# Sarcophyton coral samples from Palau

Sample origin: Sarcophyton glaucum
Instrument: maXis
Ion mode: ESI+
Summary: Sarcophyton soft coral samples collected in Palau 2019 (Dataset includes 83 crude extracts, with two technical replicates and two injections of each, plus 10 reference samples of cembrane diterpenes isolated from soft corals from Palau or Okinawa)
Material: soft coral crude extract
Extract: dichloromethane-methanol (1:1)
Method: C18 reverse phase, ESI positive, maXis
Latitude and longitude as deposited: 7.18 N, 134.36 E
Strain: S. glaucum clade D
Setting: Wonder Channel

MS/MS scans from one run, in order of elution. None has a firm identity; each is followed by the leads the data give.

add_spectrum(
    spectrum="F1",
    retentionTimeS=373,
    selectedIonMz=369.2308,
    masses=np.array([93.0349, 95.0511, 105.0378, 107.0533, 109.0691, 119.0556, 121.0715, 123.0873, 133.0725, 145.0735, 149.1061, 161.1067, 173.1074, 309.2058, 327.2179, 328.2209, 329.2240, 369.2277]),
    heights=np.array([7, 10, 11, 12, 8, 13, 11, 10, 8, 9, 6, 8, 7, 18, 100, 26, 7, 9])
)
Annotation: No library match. No formula scored well. By mass alone: 173.1074 C11H13N2+.

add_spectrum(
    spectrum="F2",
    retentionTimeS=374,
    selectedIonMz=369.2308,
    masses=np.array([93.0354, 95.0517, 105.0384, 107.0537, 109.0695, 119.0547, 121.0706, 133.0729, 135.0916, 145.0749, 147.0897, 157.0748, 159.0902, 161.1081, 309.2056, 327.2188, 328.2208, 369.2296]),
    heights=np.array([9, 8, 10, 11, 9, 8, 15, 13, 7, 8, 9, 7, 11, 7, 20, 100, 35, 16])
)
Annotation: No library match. No formula scored well. Losses from the precursor: C2H2O to 327.2188. By mass alone: 135.0916 C8H11N2+.

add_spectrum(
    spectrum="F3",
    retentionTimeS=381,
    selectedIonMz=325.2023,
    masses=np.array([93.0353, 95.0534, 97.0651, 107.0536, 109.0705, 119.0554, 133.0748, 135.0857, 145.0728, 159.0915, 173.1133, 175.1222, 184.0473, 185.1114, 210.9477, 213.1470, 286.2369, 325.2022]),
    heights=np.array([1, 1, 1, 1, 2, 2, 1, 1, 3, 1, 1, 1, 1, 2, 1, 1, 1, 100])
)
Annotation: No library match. No formula scored well. By mass alone: 159.0915 C10H11N2+, 97.0651 C6H9O+. Often a marker: 159.0915 (tryptophan immonium); isomers are possible.

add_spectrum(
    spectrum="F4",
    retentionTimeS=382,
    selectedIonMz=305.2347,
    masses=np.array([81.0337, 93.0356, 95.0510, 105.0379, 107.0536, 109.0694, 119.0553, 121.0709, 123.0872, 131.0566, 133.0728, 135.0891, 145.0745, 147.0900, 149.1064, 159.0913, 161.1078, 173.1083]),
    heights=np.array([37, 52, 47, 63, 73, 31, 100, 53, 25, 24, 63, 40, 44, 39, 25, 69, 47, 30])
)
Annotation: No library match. No formula scored well. By mass alone: 161.1078 C10H13N2+, 159.0913 C10H11N2+, 81.0337 C5H5O+. Often a marker: 159.0913 (tryptophan immonium); isomers are possible.

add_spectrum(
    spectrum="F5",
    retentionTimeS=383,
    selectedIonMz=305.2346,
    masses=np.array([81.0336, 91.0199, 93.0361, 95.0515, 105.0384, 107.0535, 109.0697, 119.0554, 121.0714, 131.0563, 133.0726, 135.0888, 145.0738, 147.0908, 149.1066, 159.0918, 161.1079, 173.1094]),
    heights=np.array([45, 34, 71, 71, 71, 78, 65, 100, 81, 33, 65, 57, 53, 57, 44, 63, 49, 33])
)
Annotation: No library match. No formula scored well. By mass alone: 161.1079 C10H13N2+, 159.0918 C10H11N2+, 81.0336 C5H5O+. Often a marker: 159.0918 (tryptophan immonium); isomers are possible.

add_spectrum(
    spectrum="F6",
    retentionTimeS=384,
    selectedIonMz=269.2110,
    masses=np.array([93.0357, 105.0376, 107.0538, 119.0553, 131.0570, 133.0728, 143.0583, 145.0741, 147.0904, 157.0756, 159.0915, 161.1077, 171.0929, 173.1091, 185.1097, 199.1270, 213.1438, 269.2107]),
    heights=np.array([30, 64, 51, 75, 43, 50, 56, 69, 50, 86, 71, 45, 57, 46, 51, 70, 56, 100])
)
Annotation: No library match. No formula scored well.

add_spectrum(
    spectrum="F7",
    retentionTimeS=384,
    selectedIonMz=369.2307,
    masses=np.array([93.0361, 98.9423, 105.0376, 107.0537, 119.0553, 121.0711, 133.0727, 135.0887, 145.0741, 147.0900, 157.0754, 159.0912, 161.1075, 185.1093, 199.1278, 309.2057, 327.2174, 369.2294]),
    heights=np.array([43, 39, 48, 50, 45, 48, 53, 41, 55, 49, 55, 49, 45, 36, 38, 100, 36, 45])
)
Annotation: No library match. No formula scored well. By mass alone: 161.1075 C10H13N2+, 159.0912 C10H11N2+. Often a marker: 159.0912 (tryptophan immonium); isomers are possible.

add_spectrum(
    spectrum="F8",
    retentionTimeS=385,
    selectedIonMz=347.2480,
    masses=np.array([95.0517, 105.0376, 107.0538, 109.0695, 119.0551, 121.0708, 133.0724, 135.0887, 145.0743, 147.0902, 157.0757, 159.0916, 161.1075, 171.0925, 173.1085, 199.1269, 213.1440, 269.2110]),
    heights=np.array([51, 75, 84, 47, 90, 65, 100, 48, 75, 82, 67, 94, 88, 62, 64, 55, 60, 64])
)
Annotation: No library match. No formula scored well. By mass alone: 161.1075 C10H13N2+, 159.0916 C10H11N2+, 157.0757 C10H9N2+. Often a marker: 159.0916 (tryptophan immonium); isomers are possible.

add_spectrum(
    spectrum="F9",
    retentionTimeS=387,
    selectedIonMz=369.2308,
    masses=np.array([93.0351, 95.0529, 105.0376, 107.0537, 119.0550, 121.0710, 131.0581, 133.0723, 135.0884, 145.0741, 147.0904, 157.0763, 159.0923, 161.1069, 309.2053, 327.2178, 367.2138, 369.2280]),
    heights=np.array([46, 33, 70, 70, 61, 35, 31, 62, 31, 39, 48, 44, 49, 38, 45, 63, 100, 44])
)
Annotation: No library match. No formula scored well. By mass alone: 161.1069 C10H13N2+, 157.0763 C10H9N2+.

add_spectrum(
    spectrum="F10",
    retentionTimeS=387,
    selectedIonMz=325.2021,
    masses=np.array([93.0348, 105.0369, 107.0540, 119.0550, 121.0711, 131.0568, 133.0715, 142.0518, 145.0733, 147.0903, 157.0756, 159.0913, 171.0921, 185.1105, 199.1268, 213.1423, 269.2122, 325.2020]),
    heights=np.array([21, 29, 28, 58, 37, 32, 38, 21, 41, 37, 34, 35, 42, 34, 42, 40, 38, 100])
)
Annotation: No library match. No formula scored well. By mass alone: 171.0921 C11H11N2+, 159.0913 C10H11N2+, 157.0756 C10H9N2+. Often a marker: 159.0913 (tryptophan immonium); isomers are possible.

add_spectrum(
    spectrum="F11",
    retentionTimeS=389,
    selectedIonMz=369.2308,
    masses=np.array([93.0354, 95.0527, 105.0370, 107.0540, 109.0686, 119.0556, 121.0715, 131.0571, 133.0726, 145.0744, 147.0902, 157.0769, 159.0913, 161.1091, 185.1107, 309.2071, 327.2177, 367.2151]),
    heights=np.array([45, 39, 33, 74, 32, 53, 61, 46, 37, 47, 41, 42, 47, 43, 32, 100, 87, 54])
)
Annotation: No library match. No formula scored well. By mass alone: 159.0913 C10H11N2+. Often a marker: 159.0913 (tryptophan immonium); isomers are possible.

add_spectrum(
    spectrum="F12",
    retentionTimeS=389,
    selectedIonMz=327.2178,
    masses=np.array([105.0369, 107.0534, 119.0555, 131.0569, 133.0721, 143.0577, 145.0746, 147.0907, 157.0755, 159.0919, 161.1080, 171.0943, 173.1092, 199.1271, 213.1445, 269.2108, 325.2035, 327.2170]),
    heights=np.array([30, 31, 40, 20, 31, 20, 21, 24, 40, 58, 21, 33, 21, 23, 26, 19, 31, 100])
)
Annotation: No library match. No formula scored well. By mass alone: 159.0919 C10H11N2+, 157.0755 C10H9N2+. Often a marker: 159.0919 (tryptophan immonium); isomers are possible.

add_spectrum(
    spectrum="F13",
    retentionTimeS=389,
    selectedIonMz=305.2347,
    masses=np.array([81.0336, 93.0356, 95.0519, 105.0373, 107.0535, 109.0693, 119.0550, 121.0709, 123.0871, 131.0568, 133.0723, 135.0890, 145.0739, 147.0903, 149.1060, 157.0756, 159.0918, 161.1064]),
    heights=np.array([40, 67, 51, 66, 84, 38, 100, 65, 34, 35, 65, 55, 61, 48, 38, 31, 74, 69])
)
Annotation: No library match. No formula scored well. By mass alone: 159.0918 C10H11N2+, 81.0336 C5H5O+. Often a marker: 159.0918 (tryptophan immonium); isomers are possible.

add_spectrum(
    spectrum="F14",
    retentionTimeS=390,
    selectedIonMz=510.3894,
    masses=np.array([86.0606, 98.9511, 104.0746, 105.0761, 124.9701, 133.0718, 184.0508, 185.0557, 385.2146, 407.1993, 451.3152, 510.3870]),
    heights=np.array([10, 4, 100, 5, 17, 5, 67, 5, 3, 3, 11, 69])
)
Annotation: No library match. No formula scored well. Losses from the precursor: C3H9N to 451.3152. By mass alone: 86.0606 C4H8NO+.

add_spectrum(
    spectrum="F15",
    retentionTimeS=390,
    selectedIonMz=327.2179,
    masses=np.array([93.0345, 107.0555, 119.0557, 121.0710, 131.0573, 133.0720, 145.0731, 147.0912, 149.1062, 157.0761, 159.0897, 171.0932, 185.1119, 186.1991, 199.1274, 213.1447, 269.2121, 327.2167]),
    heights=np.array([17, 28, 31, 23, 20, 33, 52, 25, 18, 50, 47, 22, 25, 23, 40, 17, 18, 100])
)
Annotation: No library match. No formula scored well. Losses from the precursor: C2H8NO4P to 186.1991. By mass alone: 157.0761 C10H9N2+, 147.0912 C9H11N2+.

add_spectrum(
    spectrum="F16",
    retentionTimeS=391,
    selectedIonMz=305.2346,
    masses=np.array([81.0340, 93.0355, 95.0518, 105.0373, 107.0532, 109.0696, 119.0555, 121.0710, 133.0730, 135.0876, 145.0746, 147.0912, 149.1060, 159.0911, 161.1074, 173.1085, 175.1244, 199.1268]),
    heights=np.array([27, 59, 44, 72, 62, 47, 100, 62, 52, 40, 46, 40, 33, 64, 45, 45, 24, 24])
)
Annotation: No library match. No formula scored well. By mass alone: 161.1074 C10H13N2+, 147.0912 C9H11N2+, 81.0340 C5H5O+.

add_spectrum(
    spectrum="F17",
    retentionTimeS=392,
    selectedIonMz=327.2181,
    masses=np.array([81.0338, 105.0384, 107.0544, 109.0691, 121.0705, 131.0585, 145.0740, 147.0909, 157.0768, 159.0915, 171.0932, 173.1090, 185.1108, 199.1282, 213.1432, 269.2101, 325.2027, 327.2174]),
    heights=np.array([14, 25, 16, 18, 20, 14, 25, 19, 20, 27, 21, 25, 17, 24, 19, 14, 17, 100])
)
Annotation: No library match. No formula scored well. By mass alone: 159.0915 C10H11N2+, 81.0338 C5H5O+. Often a marker: 159.0915 (tryptophan immonium); isomers are possible.

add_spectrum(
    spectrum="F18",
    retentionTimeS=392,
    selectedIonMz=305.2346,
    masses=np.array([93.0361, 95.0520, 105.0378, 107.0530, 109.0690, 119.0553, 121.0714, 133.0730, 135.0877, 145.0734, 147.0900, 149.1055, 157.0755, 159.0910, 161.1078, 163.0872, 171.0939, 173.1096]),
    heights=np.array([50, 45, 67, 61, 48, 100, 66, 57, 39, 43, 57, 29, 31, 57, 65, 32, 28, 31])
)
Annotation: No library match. No formula scored well. By mass alone: 161.1078 C10H13N2+.

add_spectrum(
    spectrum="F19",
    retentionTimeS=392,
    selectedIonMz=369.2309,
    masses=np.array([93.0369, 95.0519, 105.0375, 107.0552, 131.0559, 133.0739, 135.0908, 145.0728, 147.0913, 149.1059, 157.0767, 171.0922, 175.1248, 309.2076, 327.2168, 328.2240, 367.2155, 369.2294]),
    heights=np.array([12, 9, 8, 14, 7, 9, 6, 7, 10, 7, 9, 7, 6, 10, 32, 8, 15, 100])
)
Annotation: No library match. No formula scored well. By mass alone: 171.0922 C11H11N2+, 147.0913 C9H11N2+.

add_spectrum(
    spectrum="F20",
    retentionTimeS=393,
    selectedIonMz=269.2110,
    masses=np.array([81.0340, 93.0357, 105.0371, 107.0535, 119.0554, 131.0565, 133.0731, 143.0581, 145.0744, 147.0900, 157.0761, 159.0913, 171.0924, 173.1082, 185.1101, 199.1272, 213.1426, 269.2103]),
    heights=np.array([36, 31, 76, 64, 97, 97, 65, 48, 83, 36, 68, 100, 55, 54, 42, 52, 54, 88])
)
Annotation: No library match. No formula scored well. By mass alone: 81.0340 C5H5O+.

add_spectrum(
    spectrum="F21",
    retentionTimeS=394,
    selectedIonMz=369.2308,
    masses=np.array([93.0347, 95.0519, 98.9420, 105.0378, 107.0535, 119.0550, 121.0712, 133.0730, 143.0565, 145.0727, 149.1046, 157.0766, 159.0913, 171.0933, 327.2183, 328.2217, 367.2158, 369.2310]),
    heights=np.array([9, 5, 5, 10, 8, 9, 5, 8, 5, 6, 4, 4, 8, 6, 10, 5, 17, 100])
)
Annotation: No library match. No formula scored well. Losses from the precursor: C2H2O to 327.2183. By mass alone: 159.0913 C10H11N2+, 157.0766 C10H9N2+. Often a marker: 159.0913 (tryptophan immonium); isomers are possible.

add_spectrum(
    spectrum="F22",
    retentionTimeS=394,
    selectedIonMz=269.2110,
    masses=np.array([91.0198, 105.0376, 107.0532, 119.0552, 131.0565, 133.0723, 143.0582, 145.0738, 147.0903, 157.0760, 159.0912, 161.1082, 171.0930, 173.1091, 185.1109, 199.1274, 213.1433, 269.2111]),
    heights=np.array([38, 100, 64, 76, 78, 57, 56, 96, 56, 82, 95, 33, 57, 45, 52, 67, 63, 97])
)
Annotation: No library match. No formula scored well.

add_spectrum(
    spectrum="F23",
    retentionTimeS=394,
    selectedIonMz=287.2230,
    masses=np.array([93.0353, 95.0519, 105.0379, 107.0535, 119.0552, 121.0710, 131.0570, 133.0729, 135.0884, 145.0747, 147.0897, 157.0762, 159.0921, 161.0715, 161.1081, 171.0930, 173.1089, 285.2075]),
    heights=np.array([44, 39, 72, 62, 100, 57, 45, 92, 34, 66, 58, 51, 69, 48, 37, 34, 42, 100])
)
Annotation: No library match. No formula scored well. By mass alone: 159.0921 C10H11N2+, 157.0762 C10H9N2+. Often a marker: 159.0921 (tryptophan immonium); isomers are possible.

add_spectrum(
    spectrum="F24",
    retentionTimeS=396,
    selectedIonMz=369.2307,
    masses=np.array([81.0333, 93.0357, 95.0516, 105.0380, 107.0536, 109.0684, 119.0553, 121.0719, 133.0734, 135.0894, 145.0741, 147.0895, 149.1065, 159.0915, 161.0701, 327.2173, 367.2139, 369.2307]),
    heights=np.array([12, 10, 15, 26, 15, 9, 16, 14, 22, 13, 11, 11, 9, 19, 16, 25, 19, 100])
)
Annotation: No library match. No formula scored well. By mass alone: 159.0915 C10H11N2+, 81.0333 C5H5O+. Often a marker: 159.0915 (tryptophan immonium); isomers are possible.

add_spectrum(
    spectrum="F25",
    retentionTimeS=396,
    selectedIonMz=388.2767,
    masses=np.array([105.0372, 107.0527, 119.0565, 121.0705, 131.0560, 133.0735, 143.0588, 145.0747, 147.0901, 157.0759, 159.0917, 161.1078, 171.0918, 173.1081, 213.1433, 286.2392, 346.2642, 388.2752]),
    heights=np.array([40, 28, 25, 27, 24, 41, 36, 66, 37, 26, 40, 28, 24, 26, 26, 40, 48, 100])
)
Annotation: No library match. No formula scored well. Losses from the precursor: C2H2O to 346.2642. By mass alone: 171.0918 C11H11N2+, 161.1078 C10H13N2+, 159.0917 C10H11N2+, 157.0759 C10H9N2+. Often a marker: 159.0917 (tryptophan immonium); isomers are possible.
